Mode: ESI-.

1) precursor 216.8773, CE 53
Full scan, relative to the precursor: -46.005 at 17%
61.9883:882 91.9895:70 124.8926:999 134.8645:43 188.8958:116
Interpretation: Reads as inorganic or metal-containing ion. Confidence 0.80. Retention time: 21.3 min.

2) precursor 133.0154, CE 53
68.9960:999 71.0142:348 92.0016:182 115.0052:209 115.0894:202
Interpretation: Small ions: 71.0142 C3H3O2-. The spectrum may be mixed. Retention time: 21.1 min.

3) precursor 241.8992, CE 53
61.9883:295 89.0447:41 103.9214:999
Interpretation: Reads as inorganic or metal-containing ion. Confidence 0.80. Retention time: 21.3 min.

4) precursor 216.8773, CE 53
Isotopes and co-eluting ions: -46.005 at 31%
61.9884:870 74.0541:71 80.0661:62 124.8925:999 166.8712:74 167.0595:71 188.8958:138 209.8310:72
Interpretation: Reads as inorganic or metal-containing ion. Confidence 0.80. Retention time: 20.9 min.

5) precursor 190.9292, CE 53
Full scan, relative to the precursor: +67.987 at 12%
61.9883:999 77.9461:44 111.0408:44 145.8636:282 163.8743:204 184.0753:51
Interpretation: Reads as inorganic or metal-containing ion. This scan alone may not settle the call. Confidence 0.78. Retention time: 21.2 min.

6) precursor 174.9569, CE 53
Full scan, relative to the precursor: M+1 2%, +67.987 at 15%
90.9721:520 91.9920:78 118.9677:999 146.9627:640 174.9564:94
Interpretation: Probably not a sample metabolite as such: calcium adduct ion, CaC3H3O6-. Confidence 0.89. Retention time: 21.0 min.

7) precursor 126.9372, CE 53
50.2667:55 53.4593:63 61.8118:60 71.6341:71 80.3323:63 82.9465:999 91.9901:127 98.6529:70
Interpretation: Reads as inorganic or metal-containing ion. This scan alone may not settle the call. Confidence 0.78. Retention time: 21.3 min.

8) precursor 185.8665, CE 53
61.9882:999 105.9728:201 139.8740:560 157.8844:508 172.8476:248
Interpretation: Reads as inorganic or metal-containing ion. Confidence 0.65. Retention time: 20.8 min.

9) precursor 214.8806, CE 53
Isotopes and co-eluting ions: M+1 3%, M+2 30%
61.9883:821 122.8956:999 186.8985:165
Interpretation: Reads as inorganic or metal-containing ion. Confidence 0.80. Retention time: 21.2 min.

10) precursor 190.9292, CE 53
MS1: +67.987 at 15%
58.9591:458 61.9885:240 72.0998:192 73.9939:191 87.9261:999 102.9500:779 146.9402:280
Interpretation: Reads as inorganic or metal-containing ion. Confidence 0.80. Retention time: 20.8 min.

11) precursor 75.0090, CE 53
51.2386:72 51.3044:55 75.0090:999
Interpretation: The ion is C2H3O3-. This scan alone may not settle the call. Retention time: 21.0 min.

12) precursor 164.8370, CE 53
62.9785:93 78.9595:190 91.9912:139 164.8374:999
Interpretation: Reads as inorganic or metal-containing ion. Confidence 0.80. Retention time: 20.8 min.

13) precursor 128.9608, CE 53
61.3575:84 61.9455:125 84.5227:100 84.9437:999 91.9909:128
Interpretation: Reads as inorganic or metal-containing ion. Confidence 0.80. The spectrum may be mixed. Retention time: 21.1 min.

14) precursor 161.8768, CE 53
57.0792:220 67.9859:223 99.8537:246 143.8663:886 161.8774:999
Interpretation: Reads as inorganic or metal-containing ion. Confidence 0.65. Retention time: 21.3 min.

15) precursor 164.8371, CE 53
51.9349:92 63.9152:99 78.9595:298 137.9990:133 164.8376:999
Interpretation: Reads as inorganic or metal-containing ion. Confidence 0.65. Retention time: 21.3 min.

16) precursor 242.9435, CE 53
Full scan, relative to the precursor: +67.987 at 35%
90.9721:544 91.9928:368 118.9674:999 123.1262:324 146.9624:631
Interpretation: Reads as inorganic or metal-containing ion. Confidence 0.65. Retention time: 20.8 min.

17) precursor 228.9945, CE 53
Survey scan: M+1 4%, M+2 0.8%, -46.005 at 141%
64.9383:71 68.9958:999[CF3-] 69.9994:237 98.9595:74 112.9872:227 113.9899:155
Interpretation: Best ion formula, uncertain: C4H3F6O4-. This scan alone may not settle the call. Confidence 0.83. Retention time: 21.1 min.

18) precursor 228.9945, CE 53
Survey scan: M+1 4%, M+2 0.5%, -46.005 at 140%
68.9959:999[CF3-] 112.9871:259 182.9896:64[C3HF6O2- (CH2O2 lost)]
Interpretation: Best ion formula, uncertain: C4H3F6O4-. Confidence 0.84. Retention time: 21.0 min.

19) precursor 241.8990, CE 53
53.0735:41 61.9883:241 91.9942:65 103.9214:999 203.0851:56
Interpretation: Reads as inorganic or metal-containing ion. This scan alone may not settle the call. Confidence 0.78. Retention time: 20.9 min.

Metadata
Species: Mus musculus
Acquired on: Thermo Q Exactive Orbitrap
Study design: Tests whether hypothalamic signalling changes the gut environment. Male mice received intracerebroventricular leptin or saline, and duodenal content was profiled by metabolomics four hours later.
This injection: time: 4 h after injection; treatment: vehicle (saline); material: duodenum intestinal content; sample source: Intestinal content; chromatography: HILIC; Merck SeQuant ZIC-HILIC (150 x 2.1 mm, 5 µm)
Project: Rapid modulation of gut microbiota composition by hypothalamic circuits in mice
